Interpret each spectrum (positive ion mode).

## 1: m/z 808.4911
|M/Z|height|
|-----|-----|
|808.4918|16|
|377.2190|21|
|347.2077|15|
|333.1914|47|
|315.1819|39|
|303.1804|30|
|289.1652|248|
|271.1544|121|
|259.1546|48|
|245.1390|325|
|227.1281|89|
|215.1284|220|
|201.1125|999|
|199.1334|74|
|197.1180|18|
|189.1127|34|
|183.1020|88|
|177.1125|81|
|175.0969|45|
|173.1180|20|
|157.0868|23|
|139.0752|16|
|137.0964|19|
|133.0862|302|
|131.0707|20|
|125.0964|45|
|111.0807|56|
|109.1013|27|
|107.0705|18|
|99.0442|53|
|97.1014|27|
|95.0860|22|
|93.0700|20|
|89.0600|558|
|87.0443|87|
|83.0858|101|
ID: C36H74NO18+; most likely C36H70O18 as [M+NH4]+. No structure assigned. It comes off at 6.6 min.
Chance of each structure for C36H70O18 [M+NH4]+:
O=C(O)CCCCCCC(=O)OCCOCCOCCOCCOCCOCCOCCOCCOCCOCCOCCOCCOCCOCCO (in silico) 0.15
O=C(CCCCCCC(=O)OCCOCCOCCOCCOCCOCCOCCO)OCCOCCOCCOCCOCCOCCOCCO (in silico) 0.05
other 0.80
Peaks:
m/z 808.4918 C36H74NO18+ precursor
m/z 333.1914 C16H29O7+
m/z 289.1652 C14H25O6+
m/z 271.1544 C14H23O5+
m/z 259.1546 C13H23O5+
m/z 245.1390 C12H21O5+
m/z 227.1281 C12H19O4+
m/z 215.1284 C11H19O4+
m/z 201.1125 C10H17O4+
m/z 199.1334 C11H19O3+
m/z 183.1020 C10H15O3+
m/z 177.1125 C8H17O4+
m/z 175.0969 C8H15O4+
m/z 125.0964 C8H13O+
m/z 111.0807 C7H11O+
m/z 99.0442 C5H7O2+
m/z 89.0600 C4H9O2+
m/z 87.0443 C4H7O2+
m/z 83.0858 C6H11+

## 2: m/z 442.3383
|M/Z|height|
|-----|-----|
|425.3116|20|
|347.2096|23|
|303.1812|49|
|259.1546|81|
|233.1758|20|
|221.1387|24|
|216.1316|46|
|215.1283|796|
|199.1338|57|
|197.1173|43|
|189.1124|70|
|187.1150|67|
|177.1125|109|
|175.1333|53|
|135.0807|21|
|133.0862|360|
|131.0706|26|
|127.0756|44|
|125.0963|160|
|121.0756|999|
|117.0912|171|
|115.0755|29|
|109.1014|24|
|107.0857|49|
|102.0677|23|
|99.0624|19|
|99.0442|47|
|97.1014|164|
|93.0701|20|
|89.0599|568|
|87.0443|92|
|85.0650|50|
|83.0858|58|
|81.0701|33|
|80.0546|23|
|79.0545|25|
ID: Composition C21H48NO8+; not identified further. Likely class: Organooxygen compounds. This scan alone may not settle the call. It comes off at 7.1 min.
Peaks:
m/z 215.1283 C11H19O4+
m/z 199.1338 C11H19O3+
m/z 197.1173 C11H17O3+
m/z 189.1124 C9H17O4+
m/z 177.1125 C8H17O4+
m/z 175.1333 C9H19O3+
m/z 127.0756 C7H11O2+
m/z 125.0963 C8H13O+
m/z 117.0912 C6H13O2+
m/z 107.0857 C8H11+
m/z 99.0442 C5H7O2+
m/z 97.1014 C7H13+
m/z 89.0599 C4H9O2+
m/z 87.0443 C4H7O2+
m/z 85.0650 C5H9O+
m/z 83.0858 C6H11+

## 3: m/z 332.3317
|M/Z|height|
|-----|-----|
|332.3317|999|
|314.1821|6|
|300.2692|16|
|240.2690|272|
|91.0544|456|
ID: [M]+ of C23H42N; a weak lead is Benzyl-dimethyl-tetradecylammonium, CCCCCCCCCCCCCC[N+](C)(C)Cc1ccccc1 or something close to it. Likely class: Benzene and substituted derivatives. It comes off at 9.0 min.
Chance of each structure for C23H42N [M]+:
Benzyl-dimethyl-tetradecylammonium, CCCCCCCCCCCCCC[N+](C)(C)Cc1ccccc1 0.32
other 0.68
Peaks:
m/z 332.3317 C23H42N+ precursor
m/z 240.2690 C16H34N+ (loss of C7H8)
m/z 91.0544 C7H7+

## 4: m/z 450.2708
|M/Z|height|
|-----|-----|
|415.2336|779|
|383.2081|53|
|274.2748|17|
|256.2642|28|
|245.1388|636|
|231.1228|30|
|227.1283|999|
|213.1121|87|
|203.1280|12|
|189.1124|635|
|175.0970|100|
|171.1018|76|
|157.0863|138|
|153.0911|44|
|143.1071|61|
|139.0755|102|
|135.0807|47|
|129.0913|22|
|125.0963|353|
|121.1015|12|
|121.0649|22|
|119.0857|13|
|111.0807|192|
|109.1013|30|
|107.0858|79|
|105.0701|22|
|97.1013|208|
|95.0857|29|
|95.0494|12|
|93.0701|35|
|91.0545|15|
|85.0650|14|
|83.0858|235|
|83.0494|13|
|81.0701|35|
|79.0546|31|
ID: Best ion formula, uncertain: C21H40NO9+. It comes off at 8.8 min.
Peaks:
m/z 415.2336 C21H35O8+ (loss of H2O + NH3)
m/z 383.2081 C20H31O7+ (loss of CH9NO2)
m/z 245.1388 C12H21O5+
m/z 227.1283 C12H19O4+
m/z 213.1121 C11H17O4+
m/z 189.1124 C9H17O4+
m/z 175.0970 C8H15O4+
m/z 171.1018 C9H15O3+
m/z 157.0863 C8H13O3+
m/z 153.0911 C9H13O2+
m/z 143.1071 C8H15O2+
m/z 139.0755 C8H11O2+
m/z 135.0807 C9H11O+
m/z 125.0963 C8H13O+
m/z 111.0807 C7H11O+
m/z 107.0858 C8H11+
m/z 97.1013 C7H13+
m/z 83.0858 C6H11+

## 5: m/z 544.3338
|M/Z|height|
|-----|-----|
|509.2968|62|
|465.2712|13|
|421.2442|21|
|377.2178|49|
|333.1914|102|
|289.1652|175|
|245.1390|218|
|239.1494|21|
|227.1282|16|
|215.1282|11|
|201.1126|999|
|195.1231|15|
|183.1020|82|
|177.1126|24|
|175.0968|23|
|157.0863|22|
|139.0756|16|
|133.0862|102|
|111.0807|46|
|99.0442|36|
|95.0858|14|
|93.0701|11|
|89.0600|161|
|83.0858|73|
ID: [M+NH4]+ of C24H46O12; best candidate, uncertain: O=C(CCCCCCC(=O)OCCOCCOCCOCCO)OCCOCCOCCOCCO. Likely class: Fatty Acyls. It comes off at 6.1 min.
Chance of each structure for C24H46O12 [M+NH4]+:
O=C(CCCCCCC(=O)OCCOCCOCCOCCO)OCCOCCOCCOCCO 0.62
other 0.38
Peaks:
m/z 509.2968 C24H45O11+ (loss of H2O + NH3)
m/z 289.1652 C14H25O6+
m/z 245.1390 C12H21O5+
m/z 201.1126 C10H17O4+
m/z 183.1020 C10H15O3+
m/z 111.0807 C7H11O+
m/z 89.0600 C4H9O2+
m/z 83.0858 C6H11+

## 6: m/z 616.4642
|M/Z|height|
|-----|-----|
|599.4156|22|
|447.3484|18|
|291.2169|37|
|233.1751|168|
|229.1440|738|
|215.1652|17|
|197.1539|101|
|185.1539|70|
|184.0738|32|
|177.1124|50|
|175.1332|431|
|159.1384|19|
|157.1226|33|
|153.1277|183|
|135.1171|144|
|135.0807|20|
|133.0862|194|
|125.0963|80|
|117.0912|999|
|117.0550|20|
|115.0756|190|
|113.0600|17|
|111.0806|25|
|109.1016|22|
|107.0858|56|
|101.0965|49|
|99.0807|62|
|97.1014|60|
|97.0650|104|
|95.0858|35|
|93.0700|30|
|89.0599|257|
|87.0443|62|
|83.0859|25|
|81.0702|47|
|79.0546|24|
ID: Likely PPG (10), CC(O)COC(C)COC(C)COC(C)COC(C)COC(C)COC(C)COC(C)COC(C)COC(C)CO or a close isomer (C30H62O11, [M+NH4]+). Likely class: Organooxygen compounds. It comes off at 9.1 min.
Chance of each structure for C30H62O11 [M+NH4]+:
PPG (10), CC(O)COC(C)COC(C)COC(C)COC(C)COC(C)COC(C)COC(C)COC(C)COC(C)CO 0.45
CC(O)COC(C)COC(C)COC(C)COC(C)COCC(C)OCC(C)OCC(C)OCC(C)OCC(C)O 0.05
other 0.50
Peaks:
m/z 233.1751 C12H25O4+
m/z 229.1440 C12H21O4+
m/z 197.1539 C12H21O2+
m/z 185.1539 C11H21O2+
m/z 177.1124 C8H17O4+
m/z 175.1332 C9H19O3+
m/z 153.1277 C10H17O+
m/z 135.1171 C10H15+
m/z 125.0963 C8H13O+
m/z 117.0912 C6H13O2+
m/z 115.0756 C6H11O2+
m/z 107.0858 C8H11+
m/z 101.0965 C6H13O+
m/z 99.0807 C6H11O+
m/z 97.1014 C7H13+
m/z 97.0650 C6H9O+
m/z 89.0599 C4H9O2+
m/z 87.0443 C4H7O2+
m/z 81.0702 C6H9+

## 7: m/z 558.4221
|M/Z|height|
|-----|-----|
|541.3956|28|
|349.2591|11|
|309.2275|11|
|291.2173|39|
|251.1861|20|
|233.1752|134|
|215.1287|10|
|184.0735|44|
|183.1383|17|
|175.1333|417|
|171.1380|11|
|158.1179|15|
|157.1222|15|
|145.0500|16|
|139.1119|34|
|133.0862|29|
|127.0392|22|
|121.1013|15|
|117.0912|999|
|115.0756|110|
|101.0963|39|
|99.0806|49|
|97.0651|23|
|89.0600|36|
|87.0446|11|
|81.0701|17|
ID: [M+NH4]+ of C27H56O10; best candidate, uncertain: PPG (9), CC(O)COC(C)COC(C)COC(C)COC(C)COC(C)COC(C)COC(C)COC(C)CO. Likely class: Organooxygen compounds. It comes off at 8.3 min.
Chance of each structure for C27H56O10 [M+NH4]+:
PPG (9), CC(O)COC(C)COC(C)COC(C)COC(C)COC(C)COC(C)COC(C)COC(C)CO 0.67
other 0.33
Peaks:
m/z 233.1752 C12H25O4+
m/z 175.1333 C9H19O3+
m/z 117.0912 C6H13O2+
m/z 115.0756 C6H11O2+
m/z 99.0806 C6H11O+

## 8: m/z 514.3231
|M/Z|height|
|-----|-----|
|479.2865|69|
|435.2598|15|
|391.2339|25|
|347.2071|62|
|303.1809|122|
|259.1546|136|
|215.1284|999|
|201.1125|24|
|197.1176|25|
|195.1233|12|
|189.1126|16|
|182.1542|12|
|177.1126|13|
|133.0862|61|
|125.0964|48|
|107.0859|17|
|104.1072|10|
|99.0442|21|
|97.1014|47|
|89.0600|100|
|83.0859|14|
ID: C23H48NO11+; most likely C23H44O11 as [M+NH4]+. No structure assigned. It comes off at 6.6 min.
Chance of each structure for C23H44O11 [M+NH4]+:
O=C(O)CCCCCCCC(=O)OCCOCCOCCOCCOCCOCCOCCO (in silico) 0.15
O=C(CCCCCCCC(=O)OCCOCCOCCOCCO)OCCOCCOCCO (in silico) 0.07
other 0.78
Peaks:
m/z 479.2865 C23H43O10+ (loss of H2O + NH3)
m/z 259.1546 C13H23O5+
m/z 215.1284 C11H19O4+
m/z 125.0964 C8H13O+
m/z 97.1014 C7H13+
m/z 89.0600 C4H9O2+

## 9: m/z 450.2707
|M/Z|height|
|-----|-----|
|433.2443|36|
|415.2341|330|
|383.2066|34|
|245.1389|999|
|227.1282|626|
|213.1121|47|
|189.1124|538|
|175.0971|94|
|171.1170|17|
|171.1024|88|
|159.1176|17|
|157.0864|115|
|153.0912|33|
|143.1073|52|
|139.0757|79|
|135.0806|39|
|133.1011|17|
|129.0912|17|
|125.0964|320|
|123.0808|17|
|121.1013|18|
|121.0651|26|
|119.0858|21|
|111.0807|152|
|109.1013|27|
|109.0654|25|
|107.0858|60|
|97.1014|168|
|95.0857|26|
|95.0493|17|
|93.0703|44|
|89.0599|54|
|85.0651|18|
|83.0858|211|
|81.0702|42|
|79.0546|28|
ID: Best ion formula, uncertain: C21H40NO9+. It comes off at 8.7 min.
Peaks:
m/z 415.2341 C21H35O8+ (loss of H2O + NH3)
m/z 245.1389 C12H21O5+
m/z 227.1282 C12H19O4+
m/z 213.1121 C11H17O4+
m/z 189.1124 C9H17O4+
m/z 175.0971 C8H15O4+
m/z 171.1024 C9H15O3+
m/z 157.0864 C8H13O3+
m/z 143.1073 C8H15O2+
m/z 139.0757 C8H11O2+
m/z 125.0964 C8H13O+
m/z 111.0807 C7H11O+
m/z 107.0858 C8H11+
m/z 97.1014 C7H13+
m/z 93.0703 C7H9+
m/z 89.0599 C4H9O2+
m/z 83.0858 C6H11+
m/z 81.0702 C6H9+

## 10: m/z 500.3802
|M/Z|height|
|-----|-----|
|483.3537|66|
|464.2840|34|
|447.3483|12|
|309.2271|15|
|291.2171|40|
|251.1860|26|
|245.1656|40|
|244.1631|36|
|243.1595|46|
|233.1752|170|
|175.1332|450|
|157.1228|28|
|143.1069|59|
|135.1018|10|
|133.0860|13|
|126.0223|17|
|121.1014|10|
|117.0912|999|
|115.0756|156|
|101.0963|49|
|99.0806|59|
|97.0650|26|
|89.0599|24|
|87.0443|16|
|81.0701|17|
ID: Likely PPG (8), CC(O)COC(C)COC(C)COC(C)COC(C)COC(C)COC(C)COC(C)CO (C24H50O9, [M+NH4]+). Likely class: Organooxygen compounds. It comes off at 7.7 min.
Chance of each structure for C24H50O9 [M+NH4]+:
PPG (8), CC(O)COC(C)COC(C)COC(C)COC(C)COC(C)COC(C)COC(C)CO 0.76
OCCCOCCCOCCCOCCCOCCCOCCCOCCCOCCCO 0.05
CC(O)COC(C)COC(C)COC(C)COCC(C)OCC(C)OCC(C)OCC(C)O 0.04
other 0.15
Peaks:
m/z 483.3537 C24H51O9+ (loss of NH3)
m/z 243.1595 C13H23O4+
m/z 233.1752 C12H25O4+
m/z 175.1332 C9H19O3+
m/z 143.1069 C8H15O2+
m/z 117.0912 C6H13O2+
m/z 115.0756 C6H11O2+
m/z 101.0963 C6H13O+
m/z 99.0806 C6H11O+

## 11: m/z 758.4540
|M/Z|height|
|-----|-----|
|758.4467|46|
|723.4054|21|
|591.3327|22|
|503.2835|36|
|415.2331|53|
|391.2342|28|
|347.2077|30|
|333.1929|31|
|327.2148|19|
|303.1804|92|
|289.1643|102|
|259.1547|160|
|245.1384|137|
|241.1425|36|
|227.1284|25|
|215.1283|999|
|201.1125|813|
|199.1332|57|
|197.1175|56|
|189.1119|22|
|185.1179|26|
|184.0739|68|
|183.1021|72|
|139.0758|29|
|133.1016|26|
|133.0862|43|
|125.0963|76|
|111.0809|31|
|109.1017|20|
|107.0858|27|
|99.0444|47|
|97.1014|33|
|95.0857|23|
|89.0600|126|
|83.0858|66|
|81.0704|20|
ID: C35H68NO16+; most likely C35H64O16 as [M+NH4]+. No structure assigned. Likely class: Carboxylic acids and derivatives. It comes off at 8.5 min.
Chance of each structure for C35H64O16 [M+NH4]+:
O=C(O)CCCCCCCC(=O)OCCOCCOCCOCCOCCOCCOCCOCCOCCOC(=O)CCCCCCC(=O)O (in silico) 0.15
other 0.85
Peaks:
m/z 758.4467 C35H68NO16+ precursor
m/z 415.2331 C21H35O8+
m/z 303.1804 C15H27O6+
m/z 289.1643 C14H25O6+
m/z 259.1547 C13H23O5+
m/z 245.1384 C12H21O5+
m/z 215.1283 C11H19O4+
m/z 201.1125 C10H17O4+
m/z 199.1332 C11H19O3+
m/z 197.1175 C11H17O3+
m/z 183.1021 C10H15O3+
m/z 125.0963 C8H13O+
m/z 99.0444 C5H7O2+
m/z 89.0600 C4H9O2+
m/z 83.0858 C6H11+

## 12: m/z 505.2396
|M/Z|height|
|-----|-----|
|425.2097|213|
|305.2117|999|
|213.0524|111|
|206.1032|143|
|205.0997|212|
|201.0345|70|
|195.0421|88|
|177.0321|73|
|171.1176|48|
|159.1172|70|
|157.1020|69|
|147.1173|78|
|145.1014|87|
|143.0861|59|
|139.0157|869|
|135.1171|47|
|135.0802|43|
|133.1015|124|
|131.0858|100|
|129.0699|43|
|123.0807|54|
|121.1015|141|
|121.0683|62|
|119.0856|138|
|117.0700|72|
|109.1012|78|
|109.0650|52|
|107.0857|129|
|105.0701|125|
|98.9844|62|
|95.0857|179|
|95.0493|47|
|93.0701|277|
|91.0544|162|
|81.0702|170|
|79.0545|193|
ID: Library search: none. No confident formula. Low-mass fragments fit 159.1172 C12H15+, 147.1173 C11H15+, 145.1014 C11H13+, 143.0861 C11H11+, 131.0858 C10H11+, 123.0807 C8H11O+, 121.1015 C9H13+, 119.0856 C9H11+, 117.0700 C9H9+, 109.1012 C8H13+, 109.0650 C7H9O+, 107.0857 C8H11+, 105.0701 C8H9+, 95.0857 C7H11+, 93.0701 C7H9+, 91.0544 C7H7+, 81.0702 C6H9+, 79.0545 C6H7+. Often a marker: 91.0544 (benzyl or tropylium); isomers are possible. It comes off at 8.8 min.

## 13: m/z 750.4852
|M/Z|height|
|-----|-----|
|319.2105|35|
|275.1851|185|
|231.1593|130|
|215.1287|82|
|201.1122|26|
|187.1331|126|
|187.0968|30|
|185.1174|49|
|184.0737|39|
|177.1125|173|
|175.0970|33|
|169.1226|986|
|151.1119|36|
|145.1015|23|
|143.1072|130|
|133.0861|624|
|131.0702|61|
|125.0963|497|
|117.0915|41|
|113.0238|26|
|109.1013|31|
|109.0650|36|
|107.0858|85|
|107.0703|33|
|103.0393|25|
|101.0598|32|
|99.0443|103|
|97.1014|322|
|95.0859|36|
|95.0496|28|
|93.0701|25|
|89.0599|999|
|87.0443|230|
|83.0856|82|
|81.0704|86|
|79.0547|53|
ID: C34H72NO16+; most likely C34H68O16 as [M+NH4]+. No structure assigned. It comes off at 6.8 min.
Peaks:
m/z 275.1851 C14H27O5+
m/z 231.1593 C12H23O4+
m/z 215.1287 C11H19O4+
m/z 187.1331 C10H19O3+
m/z 185.1174 C10H17O3+
m/z 177.1125 C8H17O4+
m/z 169.1226 C10H17O2+
m/z 143.1072 C8H15O2+
m/z 131.0702 C6H11O3+
m/z 125.0963 C8H13O+
m/z 117.0915 C6H13O2+
m/z 107.0858 C8H11+
m/z 99.0443 C5H7O2+
m/z 97.1014 C7H13+
m/z 89.0599 C4H9O2+
m/z 87.0443 C4H7O2+
m/z 83.0856 C6H11+
m/z 81.0704 C6H9+
m/z 79.0547 C6H7+

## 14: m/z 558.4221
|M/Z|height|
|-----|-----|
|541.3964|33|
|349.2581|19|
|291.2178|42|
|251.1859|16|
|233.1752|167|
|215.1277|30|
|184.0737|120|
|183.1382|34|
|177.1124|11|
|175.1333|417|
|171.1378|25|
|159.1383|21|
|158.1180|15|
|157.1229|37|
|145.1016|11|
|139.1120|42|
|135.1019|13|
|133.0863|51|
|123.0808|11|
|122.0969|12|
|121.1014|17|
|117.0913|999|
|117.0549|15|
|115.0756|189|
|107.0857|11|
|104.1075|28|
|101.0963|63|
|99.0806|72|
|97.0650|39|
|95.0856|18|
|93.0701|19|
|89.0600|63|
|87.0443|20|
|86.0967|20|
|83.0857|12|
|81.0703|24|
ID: [M+NH4]+ of C27H56O10; best candidate, uncertain: PPG (9), CC(O)COC(C)COC(C)COC(C)COC(C)COC(C)COC(C)COC(C)COC(C)CO. Likely class: Organooxygen compounds. It comes off at 8.4 min.
Chance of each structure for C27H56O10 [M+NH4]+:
PPG (9), CC(O)COC(C)COC(C)COC(C)COC(C)COC(C)COC(C)COC(C)COC(C)CO 0.65
other 0.35
Peaks:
m/z 291.2178 C15H31O5+
m/z 233.1752 C12H25O4+
m/z 184.0737 C9H12O4+•
m/z 175.1333 C9H19O3+
m/z 139.1120 C9H15O+
m/z 117.0913 C6H13O2+
m/z 115.0756 C6H11O2+
m/z 101.0963 C6H13O+
m/z 99.0806 C6H11O+
m/z 89.0600 C4H9O2+

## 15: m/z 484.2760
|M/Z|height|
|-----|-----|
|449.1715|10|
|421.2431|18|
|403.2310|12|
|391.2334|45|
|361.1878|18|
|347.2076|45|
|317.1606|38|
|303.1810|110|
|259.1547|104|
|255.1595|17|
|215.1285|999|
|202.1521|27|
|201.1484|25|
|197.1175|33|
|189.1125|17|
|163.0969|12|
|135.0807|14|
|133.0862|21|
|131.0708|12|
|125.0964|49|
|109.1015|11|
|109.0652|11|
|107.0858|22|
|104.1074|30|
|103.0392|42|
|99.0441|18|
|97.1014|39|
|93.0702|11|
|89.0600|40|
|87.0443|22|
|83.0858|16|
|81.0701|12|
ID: C21H42NO11+; most likely C21H38O11 as [M+NH4]+. No structure assigned. Likely class: Carboxylic acids and derivatives. It comes off at 6.7 min.
Chance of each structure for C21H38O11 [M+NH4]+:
O=C(O)CCCCCCCC(=O)OCCOCCOCCOCCOCCOCC(=O)O (in silico) 0.12
other 0.88
Peaks:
m/z 391.2334 C19H35O8+ (loss of C2H7NO3)
m/z 347.2076 C17H31O7+
m/z 303.1810 C15H27O6+
m/z 259.1547 C13H23O5+
m/z 215.1285 C11H19O4+
m/z 125.0964 C8H13O+
m/z 103.0392 C4H7O3+
m/z 89.0600 C4H9O2+

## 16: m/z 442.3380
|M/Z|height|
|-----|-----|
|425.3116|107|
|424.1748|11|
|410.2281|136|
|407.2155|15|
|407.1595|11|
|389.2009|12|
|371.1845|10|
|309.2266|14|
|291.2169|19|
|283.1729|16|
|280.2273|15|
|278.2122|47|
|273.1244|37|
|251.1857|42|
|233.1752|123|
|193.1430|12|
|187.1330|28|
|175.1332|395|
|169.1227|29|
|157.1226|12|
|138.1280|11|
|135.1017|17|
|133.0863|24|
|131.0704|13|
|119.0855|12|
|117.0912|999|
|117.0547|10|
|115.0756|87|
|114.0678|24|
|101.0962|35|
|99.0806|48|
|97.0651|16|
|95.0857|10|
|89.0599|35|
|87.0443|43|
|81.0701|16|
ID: [M+NH4]+ of C21H44O8; best candidate, uncertain: PPG (7), CC(O)COC(C)COC(C)COC(C)COC(C)COC(C)COC(C)CO. Likely class: Organooxygen compounds. It comes off at 6.9 min.
Chance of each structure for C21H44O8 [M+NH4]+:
PPG (7), CC(O)COC(C)COC(C)COC(C)COC(C)COC(C)COC(C)CO 0.65
CC(O)COCC(C)OCC(C)OCC(C)OCC(C)OCC(C)OCC(C)O 0.04
other 0.31
Peaks:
m/z 425.3116 C21H45O8+ (loss of NH3)
m/z 251.1857 C12H27O5+
m/z 233.1752 C12H25O4+
m/z 175.1332 C9H19O3+
m/z 117.0912 C6H13O2+
m/z 115.0756 C6H11O2+
m/z 99.0806 C6H11O+
m/z 87.0443 C4H7O2+

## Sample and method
Source given for the study: environmental samples
Instrument: Q Exactive
Sample metadata: material: coastal water dissolved organic matter (PPL extract)
Title: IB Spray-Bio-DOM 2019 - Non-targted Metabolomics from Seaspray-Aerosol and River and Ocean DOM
